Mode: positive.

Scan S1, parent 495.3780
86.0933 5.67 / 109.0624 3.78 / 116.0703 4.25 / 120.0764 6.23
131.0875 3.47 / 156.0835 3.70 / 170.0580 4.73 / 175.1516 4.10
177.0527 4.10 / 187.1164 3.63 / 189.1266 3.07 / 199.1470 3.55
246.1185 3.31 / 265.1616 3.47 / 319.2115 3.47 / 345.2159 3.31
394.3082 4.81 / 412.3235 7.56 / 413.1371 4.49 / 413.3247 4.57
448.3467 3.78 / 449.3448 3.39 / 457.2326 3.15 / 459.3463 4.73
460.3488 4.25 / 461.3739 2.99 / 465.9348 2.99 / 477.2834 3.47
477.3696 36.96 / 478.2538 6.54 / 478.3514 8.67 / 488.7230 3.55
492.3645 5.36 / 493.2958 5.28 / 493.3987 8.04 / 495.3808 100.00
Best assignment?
Best ion formula, uncertain: C28H51N2O5+. Elutes at 3.4 min.

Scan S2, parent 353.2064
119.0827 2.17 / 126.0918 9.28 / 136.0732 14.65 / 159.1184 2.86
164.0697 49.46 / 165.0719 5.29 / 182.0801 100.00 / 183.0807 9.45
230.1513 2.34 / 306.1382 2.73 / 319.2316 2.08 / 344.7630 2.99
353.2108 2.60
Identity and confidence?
Best ion formula, uncertain: C18H29N2O5+. Elutes at 3.5 min.
Fragment ions: m/z 126.0918 C7H12NO+; m/z 164.0697 C9H10NO2+; m/z 182.0801 C9H12NO3+

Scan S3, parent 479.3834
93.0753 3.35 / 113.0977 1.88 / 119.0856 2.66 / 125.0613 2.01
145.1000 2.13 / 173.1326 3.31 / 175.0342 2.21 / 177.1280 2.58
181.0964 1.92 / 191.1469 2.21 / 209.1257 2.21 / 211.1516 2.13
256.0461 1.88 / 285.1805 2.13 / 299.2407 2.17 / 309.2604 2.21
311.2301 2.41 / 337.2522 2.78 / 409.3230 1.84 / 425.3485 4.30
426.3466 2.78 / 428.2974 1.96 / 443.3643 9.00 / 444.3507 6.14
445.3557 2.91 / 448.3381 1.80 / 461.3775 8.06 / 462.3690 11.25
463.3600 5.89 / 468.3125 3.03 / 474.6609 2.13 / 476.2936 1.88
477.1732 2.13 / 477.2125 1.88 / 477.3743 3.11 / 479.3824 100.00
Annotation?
Best ion formula, uncertain: C28H51N2O4+. Elutes at 3.5 min.

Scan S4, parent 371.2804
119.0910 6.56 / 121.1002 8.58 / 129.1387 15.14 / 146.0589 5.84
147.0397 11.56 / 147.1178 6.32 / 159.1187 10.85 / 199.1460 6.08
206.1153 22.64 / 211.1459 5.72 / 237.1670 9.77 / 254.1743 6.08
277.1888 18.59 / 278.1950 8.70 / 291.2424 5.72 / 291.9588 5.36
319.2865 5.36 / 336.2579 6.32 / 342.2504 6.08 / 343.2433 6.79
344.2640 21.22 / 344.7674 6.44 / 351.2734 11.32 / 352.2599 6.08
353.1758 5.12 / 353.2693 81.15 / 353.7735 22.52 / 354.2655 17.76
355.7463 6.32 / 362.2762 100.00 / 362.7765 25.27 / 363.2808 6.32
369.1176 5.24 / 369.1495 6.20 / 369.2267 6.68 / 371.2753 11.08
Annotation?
Losses from the precursor: H2O to 353.2693, HF to 351.2734. Fragments with one fitting formula: 129.1387 C7H17N2+, 121.1002 C9H13+. No formula scored well. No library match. Elutes at 3.5 min.

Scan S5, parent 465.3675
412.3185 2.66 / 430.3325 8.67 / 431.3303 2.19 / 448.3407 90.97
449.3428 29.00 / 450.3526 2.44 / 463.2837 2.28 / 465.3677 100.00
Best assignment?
Likely formula C27H48N2O4 ([M+H]+, ion C27H49N2O4+). Likely class: Steroids and steroid derivatives. Elutes at 3.5 min.
Fragment ions: m/z 448.3407 C27H46NO4+ (NH3 lost); m/z 465.3677 precursor
Structure candidates for C27H48N2O4 [M+H]+, most likely first: CC(CCC(=O)NCCCN)C1CCC2C3C(O)C(O)C4CC(O)CCC4(C)C3CCC12C (in silico) 0.15; CC(CCC(=O)NCCCN)C1C(O)CC2C3C(O)CC4CC(O)CCC4(C)C3CCC21C (in silico) 0.04; not listed 0.81

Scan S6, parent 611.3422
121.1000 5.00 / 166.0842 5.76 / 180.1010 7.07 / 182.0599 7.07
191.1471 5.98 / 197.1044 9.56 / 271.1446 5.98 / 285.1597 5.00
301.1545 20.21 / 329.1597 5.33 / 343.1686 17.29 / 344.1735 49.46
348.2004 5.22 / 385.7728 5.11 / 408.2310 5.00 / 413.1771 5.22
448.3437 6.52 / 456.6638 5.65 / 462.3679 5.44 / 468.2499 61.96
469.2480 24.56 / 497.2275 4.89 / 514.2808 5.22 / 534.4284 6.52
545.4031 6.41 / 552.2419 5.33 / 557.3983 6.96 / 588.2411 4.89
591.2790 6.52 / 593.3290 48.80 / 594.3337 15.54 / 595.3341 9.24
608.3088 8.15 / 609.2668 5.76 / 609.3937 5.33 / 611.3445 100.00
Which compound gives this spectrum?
Best ion formula, uncertain: C33H47N4O7+. This spectrum alone may not be enough to confirm it. Elutes at 3.5 min.
Fragment ions: m/z 121.1000 C9H13+; m/z 180.1010 C10H14NO2+; m/z 182.0599 C12H8NO+; m/z 197.1044 C10H15NO3+•; m/z 285.1597 C17H21N2O2+; m/z 301.1545 C17H21N2O3+; m/z 343.1686 C24H23O2+; m/z 344.1735 C22H22N3O+; m/z 348.2004 C16H30NO7+; m/z 448.3437 C30H44N2O+•; m/z 468.2499 C28H36O6+•; m/z 469.2480 C30H33N2O3+; m/z 497.2275 C27H33N2O7+; m/z 611.3445 precursor

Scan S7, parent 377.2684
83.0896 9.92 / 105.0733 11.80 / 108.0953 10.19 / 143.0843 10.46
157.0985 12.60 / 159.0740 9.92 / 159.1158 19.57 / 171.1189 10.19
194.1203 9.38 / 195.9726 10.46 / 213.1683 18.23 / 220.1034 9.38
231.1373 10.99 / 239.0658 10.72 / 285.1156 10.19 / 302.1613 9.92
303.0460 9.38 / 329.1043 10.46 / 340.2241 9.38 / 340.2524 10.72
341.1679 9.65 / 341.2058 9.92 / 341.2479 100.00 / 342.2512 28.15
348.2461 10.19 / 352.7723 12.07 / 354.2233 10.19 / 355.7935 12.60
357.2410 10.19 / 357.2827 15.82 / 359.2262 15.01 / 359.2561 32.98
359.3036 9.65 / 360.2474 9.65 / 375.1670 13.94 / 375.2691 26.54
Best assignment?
Composition C23H37O4+; not identified further. Much of the strong signal is not assigned to this ion. Elutes at 3.5 min.

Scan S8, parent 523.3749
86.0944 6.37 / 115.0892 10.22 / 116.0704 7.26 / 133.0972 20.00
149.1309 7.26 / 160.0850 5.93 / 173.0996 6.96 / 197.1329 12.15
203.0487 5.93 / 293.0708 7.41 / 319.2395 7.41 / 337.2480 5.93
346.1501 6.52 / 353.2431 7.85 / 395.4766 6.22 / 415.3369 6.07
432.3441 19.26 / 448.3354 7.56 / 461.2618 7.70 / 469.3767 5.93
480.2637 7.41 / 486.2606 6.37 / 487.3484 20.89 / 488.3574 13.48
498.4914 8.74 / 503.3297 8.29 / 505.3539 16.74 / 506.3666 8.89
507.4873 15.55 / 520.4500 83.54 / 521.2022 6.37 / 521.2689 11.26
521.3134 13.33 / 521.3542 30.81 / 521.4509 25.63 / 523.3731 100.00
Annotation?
Fragments with one fitting formula: 133.0972 C5H13N2O2+, 116.0704 C5H10NO2+. No formula scored well. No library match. Elutes at 3.5 min.

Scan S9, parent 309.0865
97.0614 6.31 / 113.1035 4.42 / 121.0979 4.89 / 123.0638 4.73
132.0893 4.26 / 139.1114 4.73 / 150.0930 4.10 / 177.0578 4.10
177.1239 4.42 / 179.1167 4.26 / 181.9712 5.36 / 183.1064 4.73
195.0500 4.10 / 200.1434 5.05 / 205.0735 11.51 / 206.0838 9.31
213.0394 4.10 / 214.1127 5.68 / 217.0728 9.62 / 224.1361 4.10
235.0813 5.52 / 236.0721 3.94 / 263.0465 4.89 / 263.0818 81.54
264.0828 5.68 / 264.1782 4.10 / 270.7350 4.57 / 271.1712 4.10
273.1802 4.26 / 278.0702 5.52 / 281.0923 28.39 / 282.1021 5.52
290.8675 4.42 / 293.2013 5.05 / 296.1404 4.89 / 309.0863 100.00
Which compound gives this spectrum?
Likely formula C17H12N2O4 ([M+H]+, ion C17H13N2O4+). Elutes at 3.6 min.

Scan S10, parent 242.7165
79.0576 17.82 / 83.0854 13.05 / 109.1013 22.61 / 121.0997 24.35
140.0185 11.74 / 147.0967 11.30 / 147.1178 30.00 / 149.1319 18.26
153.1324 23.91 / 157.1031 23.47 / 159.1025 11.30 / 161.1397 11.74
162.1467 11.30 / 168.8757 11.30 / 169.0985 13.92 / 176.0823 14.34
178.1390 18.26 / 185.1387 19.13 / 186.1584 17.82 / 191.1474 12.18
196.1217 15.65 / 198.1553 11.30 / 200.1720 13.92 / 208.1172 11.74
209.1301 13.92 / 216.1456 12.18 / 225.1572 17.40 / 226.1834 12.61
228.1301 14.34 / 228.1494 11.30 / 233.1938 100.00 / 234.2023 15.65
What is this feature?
No formula scored well. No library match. Elutes at 3.6 min.

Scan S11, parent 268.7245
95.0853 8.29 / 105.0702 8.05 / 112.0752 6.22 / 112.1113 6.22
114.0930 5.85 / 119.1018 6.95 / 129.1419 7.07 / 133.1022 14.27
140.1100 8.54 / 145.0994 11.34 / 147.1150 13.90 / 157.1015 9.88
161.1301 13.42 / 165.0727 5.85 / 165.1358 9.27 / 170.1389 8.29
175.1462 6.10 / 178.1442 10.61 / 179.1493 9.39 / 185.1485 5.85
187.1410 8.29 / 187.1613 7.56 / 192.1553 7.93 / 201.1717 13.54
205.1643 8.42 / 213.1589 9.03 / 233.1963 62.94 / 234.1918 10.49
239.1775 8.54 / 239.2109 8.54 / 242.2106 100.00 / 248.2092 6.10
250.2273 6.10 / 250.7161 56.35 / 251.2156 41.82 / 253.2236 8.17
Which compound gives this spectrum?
No formula scored well. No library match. Elutes at 3.6 min.

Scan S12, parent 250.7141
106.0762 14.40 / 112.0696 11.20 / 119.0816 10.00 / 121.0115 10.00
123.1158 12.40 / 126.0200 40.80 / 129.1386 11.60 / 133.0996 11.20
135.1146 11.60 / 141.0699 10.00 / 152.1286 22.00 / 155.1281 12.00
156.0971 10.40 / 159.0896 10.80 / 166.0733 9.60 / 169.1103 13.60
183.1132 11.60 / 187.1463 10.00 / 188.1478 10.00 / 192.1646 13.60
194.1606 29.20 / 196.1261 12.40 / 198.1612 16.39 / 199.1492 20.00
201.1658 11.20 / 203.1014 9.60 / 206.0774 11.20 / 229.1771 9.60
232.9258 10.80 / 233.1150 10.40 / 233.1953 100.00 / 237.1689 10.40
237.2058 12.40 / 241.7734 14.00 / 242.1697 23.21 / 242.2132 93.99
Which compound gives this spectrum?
No formula scored well. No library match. Elutes at 3.6 min.

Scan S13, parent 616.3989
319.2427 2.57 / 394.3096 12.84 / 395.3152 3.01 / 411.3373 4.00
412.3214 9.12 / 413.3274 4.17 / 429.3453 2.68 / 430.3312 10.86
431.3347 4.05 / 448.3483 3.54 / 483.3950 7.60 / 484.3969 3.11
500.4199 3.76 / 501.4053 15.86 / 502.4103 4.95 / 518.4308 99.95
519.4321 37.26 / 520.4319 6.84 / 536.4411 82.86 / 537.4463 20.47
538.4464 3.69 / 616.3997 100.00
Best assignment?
Likely formula C31H57N3O7S ([M+H]+, ion C31H58N3O7S+). Likely class: Steroids and steroid derivatives. Elutes at 3.6 min.
Fragment ions: m/z 394.3096 C19H44N3O3S+; m/z 430.3312 C27H44NO3+; m/z 483.3950 C28H55N2O2S+; m/z 501.4053 C28H57N2O3S+; m/z 518.4308 C31H56N3O3+ (H2O4S lost); m/z 536.4411 C31H58N3O4+ (SO3 lost); m/z 616.3997 precursor
Structure candidates for C31H57N3O7S [M+H]+, most likely first: CC(CCC(=O)NCCCCNCCCN)C1CCC2C3C(O)CC4CC(OS(=O)(=O)O)CCC4(C)C3CC(O)C12C (in silico) 0.07; CC(CCC(=O)NCCCNCCCCN)C1CCC2C3C(O)CC4CC(OS(=O)(=O)O)CCC4(C)C3CC(O)C12C (in silico) 0.07; not listed 0.86

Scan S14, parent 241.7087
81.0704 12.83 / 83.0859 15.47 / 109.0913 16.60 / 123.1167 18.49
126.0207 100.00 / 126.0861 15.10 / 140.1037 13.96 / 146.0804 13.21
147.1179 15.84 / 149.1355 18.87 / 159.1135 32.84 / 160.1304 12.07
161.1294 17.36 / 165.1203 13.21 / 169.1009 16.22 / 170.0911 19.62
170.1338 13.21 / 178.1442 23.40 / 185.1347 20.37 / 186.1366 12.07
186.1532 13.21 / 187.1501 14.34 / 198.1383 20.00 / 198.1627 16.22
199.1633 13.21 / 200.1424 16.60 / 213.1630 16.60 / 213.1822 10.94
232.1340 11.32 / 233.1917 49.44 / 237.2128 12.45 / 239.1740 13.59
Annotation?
No formula scored well. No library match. Elutes at 3.6 min.

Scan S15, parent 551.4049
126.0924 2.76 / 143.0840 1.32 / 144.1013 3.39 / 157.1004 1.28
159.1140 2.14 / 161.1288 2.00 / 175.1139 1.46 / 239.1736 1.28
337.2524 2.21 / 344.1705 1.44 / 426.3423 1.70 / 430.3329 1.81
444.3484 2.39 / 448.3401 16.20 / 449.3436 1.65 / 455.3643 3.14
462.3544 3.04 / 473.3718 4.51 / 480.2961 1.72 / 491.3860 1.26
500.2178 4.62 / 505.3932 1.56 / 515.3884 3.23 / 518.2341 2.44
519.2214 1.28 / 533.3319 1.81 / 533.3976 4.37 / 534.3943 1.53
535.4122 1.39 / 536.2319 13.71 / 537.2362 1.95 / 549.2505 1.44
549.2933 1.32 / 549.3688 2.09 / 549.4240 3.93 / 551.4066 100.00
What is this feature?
Best ion formula, uncertain: C31H55N2O6+. Elutes at 3.7 min.

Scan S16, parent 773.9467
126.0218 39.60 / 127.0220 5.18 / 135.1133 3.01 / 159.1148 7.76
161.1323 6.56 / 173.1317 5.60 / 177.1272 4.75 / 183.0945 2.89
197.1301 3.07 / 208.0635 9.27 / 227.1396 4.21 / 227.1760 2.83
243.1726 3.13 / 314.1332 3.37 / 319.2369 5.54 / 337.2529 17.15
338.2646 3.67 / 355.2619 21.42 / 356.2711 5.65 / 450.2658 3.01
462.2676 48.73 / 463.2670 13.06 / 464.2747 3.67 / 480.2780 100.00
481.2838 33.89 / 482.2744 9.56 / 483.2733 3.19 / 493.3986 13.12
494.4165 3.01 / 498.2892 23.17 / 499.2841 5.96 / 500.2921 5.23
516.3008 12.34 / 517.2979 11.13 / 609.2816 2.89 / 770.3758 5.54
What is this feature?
Fragments with one fitting formula: 173.1317 C13H17+, 161.1323 C12H17+. No formula scored well. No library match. Elutes at 3.7 min.

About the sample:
Organism or sample type: Mus musculus
MS platform: Bruker impact HD (Q-TOF)
Time: embryonic day 17.5
Material: feces
Study: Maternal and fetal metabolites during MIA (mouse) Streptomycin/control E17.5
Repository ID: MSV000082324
